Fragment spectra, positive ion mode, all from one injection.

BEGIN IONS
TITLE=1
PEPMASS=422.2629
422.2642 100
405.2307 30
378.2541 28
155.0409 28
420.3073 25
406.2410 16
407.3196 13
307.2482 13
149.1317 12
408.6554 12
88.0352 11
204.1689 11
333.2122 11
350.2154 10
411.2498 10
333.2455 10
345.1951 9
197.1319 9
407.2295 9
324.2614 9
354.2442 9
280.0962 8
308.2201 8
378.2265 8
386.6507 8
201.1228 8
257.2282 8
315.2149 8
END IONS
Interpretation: Ion formula C20H37N3NaO5+; adduct and structure open. Another ion of the same compound would help confirm this. Elutes at 6.8 min.

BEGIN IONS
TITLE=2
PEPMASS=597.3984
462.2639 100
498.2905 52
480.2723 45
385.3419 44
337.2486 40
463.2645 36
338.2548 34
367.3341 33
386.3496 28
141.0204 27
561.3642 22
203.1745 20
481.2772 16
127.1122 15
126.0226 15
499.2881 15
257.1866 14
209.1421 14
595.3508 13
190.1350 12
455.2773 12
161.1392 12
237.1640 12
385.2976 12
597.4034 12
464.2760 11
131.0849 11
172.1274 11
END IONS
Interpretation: Tentative composition C33H57O9+. A better scan would help confirm this. Much of the strong signal is not assigned to this ion. Elutes at 6.9 min.

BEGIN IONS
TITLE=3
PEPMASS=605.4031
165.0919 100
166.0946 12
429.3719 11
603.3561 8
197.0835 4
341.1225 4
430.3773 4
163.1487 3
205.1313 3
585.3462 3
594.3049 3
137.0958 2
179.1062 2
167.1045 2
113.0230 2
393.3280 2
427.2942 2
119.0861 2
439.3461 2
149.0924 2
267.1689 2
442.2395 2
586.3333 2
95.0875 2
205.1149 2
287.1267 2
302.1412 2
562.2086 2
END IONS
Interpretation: Tentative composition C35H57O8+. A better scan would help confirm this. Elutes at 6.9 min.
Assigned peaks: 165.0919 = C10H13O2+; 429.3719 = C29H49O2+

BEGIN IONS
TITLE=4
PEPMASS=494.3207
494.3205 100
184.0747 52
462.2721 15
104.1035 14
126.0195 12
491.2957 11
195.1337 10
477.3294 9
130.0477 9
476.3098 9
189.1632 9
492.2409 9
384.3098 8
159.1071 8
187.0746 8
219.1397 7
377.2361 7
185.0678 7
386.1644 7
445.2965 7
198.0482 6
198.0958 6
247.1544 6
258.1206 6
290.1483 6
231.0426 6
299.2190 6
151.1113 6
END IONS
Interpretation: A weak lead: LPC 16:1, C24H48NO7P, [M+H]+. Elutes at 6.9 min.
Assigned peaks: 126.0195 = C5H4NO3+; 151.1113 = C10H15O+; 189.1632 = C14H21+; 219.1397 = C14H19O2+; 290.1483 = C13H25NO4P+; 299.2190 = C17H31O4+; 384.3098 = C22H42NO4+; 476.3098 = C24H47NO6P+ (H2O lost); 494.3205 = C24H49NO7P+ precursor

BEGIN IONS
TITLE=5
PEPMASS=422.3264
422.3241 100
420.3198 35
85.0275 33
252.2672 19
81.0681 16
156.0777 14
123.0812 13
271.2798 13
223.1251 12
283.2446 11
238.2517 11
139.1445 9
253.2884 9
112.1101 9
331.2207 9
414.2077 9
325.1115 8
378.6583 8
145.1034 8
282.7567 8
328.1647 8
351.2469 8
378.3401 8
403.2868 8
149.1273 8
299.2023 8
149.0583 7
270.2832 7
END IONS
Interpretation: Ion formula C25H44NO4+; adduct and structure open. A better scan would help confirm this. Elutes at 7.3 min.

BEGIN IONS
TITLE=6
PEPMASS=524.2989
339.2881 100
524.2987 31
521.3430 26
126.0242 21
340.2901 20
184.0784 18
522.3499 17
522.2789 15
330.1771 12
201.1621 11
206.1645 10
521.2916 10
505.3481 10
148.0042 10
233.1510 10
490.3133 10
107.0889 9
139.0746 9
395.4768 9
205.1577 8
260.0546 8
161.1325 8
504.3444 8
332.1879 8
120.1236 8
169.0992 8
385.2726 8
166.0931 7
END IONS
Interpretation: Probably LPS 18:1, C24H46NO9P, as [M+H]+. Elutes at 7.4 min.
Assigned peaks: 139.0746 = C8H11O2+; 161.1325 = C12H17+; 169.0992 = C6H18O3P+; 201.1621 = C15H21+; 205.1577 = C14H21O+; 233.1510 = C15H21O2+; 339.2881 = C21H39O3+; 385.2726 = C18H42O6P+; 524.2987 = C24H47NO9P+ precursor

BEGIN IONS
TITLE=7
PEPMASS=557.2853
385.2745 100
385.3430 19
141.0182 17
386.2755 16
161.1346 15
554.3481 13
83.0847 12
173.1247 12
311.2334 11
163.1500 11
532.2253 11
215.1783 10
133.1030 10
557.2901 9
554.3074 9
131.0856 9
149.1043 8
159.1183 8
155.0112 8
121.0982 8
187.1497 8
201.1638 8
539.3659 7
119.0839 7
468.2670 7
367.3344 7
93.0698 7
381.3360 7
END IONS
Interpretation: Probably LPG 22:6, C28H45O9P, as [M+H]+. Elutes at 7.5 min.
Assigned peaks: 83.0847 = C6H11+; 93.0698 = C7H9+; 119.0839 = C9H11+; 131.0856 = C10H11+; 141.0182 = C6H5O4+; 159.1183 = C12H15+; 187.1497 = C14H19+; 201.1638 = C15H21+; 215.1783 = C16H23+; 367.3344 = C27H43+; 557.2901 = C28H46O9P+ precursor

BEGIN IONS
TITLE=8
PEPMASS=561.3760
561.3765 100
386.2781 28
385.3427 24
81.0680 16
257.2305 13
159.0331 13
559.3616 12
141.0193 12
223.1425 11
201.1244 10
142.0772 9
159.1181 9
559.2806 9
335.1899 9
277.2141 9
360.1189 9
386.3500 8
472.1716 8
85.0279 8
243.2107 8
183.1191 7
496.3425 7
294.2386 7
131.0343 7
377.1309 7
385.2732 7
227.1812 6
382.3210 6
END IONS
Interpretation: Ion formula C33H53O7+; adduct and structure open. A better scan would help confirm this. Elutes at 7.5 min.
Chance of each structure for C33H52O7 [M+H]+: Vitamin D3 glucosiduronate, C=C1CCC(OC2OC(C(=O)O)C(O)C(O)C2O)CC1=CC=C1CCCC2(C)C1CCC2C(C)CCCC(C)C, p=0.19; other, p=0.81
Assigned peaks: 85.0279 = C4H5O2+; 131.0343 = C5H7O4+; 141.0193 = C6H5O4+; 159.1181 = C12H15+; 227.1812 = C17H23+; 243.2107 = C18H27+; 277.2141 = C18H29O2+; 385.2732 = C25H37O3+; 385.3427 = C27H45O+; 561.3765 = C33H53O7+ precursor

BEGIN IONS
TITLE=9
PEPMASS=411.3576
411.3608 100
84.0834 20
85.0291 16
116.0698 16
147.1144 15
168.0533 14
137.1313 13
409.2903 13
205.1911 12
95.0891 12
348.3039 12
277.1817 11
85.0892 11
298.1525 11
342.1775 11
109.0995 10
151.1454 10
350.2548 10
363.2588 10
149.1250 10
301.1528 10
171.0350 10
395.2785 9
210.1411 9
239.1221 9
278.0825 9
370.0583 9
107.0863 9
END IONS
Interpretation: Ion formula C24H47N2O3+; adduct and structure open. A better scan would help confirm this. Elutes at 7.6 min.

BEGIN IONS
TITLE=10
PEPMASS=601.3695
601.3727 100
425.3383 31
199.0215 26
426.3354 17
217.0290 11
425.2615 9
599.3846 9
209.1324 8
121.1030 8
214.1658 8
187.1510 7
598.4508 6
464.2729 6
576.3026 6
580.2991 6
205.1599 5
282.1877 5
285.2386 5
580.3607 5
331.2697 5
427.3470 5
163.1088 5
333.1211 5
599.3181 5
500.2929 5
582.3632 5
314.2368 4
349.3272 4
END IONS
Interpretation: Tentative composition C33H54NaO8+. A better scan would help confirm this. Elutes at 7.8 min.
Assigned peaks: 163.1088 = C9H16NaO+; 205.1599 = C14H21O+; 209.1324 = C16H17+; 425.2615 = C25H38NaO4+; 425.3383 = C27H46NaO2+; 601.3727 = C33H54NaO8+ precursor

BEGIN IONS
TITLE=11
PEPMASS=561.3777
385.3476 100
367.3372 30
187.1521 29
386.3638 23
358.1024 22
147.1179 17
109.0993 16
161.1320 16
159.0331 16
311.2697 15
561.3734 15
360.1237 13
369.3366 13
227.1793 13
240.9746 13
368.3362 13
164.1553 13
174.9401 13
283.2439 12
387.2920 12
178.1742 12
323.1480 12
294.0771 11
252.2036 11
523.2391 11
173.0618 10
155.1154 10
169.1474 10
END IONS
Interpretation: Tentative composition C33H53O7+. Elutes at 7.9 min.
Chance of each structure for C33H52O7 [M+H]+: Vitamin D3 glucosiduronate, C=C1CCC(OC2OC(C(=O)O)C(O)C(O)C2O)CC1=CC=C1CCCC2(C)C1CCC2C(C)CCCC(C)C, p=0.29; other, p=0.71
Assigned peaks: 147.1179 = C11H15+; 161.1320 = C12H17+; 227.1793 = C17H23+; 283.2439 = C21H31+; 311.2697 = C23H35+; 323.1480 = C17H23O6+; 367.3372 = C27H43+; 369.3366 = C23H45O3+; 385.3476 = C27H45O+; 387.2920 = C25H39O3+; 561.3734 = C33H53O7+ precursor

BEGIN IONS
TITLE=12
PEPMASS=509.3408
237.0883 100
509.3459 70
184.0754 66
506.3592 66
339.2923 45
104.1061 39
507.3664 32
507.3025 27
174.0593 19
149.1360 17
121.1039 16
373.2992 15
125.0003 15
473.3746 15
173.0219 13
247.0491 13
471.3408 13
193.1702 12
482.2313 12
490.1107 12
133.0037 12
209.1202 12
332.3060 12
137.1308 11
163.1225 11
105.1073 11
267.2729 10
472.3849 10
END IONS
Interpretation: Tentative composition C25H51NO7P+. The selected precursor is its M+1 isotope peak. Elutes at 8.1 min.

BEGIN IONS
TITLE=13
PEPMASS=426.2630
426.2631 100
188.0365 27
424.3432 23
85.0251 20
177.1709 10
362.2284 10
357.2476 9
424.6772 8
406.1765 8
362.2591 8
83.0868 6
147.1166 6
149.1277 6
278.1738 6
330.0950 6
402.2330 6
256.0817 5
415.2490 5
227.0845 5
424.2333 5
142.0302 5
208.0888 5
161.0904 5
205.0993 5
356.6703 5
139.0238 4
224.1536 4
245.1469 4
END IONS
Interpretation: Ion formula C21H41NNaO4S+; adduct and structure open. Another ion of the same compound would help confirm this. Elutes at 8.1 min.

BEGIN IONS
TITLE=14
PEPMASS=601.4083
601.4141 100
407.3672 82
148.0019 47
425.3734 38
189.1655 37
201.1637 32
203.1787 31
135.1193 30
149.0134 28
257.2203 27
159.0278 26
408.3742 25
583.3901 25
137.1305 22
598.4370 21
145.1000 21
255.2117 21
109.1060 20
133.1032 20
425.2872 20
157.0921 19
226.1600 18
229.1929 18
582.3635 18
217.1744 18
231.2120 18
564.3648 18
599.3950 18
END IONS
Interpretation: Tentative composition C36H57O7+. Elutes at 9.0 min.

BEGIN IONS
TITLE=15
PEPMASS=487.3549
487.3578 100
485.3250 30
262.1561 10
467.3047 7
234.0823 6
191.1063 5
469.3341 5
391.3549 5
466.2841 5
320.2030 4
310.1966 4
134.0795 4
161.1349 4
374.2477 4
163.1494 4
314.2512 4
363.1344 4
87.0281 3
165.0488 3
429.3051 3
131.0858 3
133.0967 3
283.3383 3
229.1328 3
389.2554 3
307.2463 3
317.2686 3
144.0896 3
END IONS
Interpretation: By mass alone: 163.1494 C12H19+, 134.0795 C5H12NO3+, 131.0858 C10H11+. No formula scored well. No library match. Elutes at 9.1 min.

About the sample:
Source: Mus musculus
MS platform: maXis
Preparation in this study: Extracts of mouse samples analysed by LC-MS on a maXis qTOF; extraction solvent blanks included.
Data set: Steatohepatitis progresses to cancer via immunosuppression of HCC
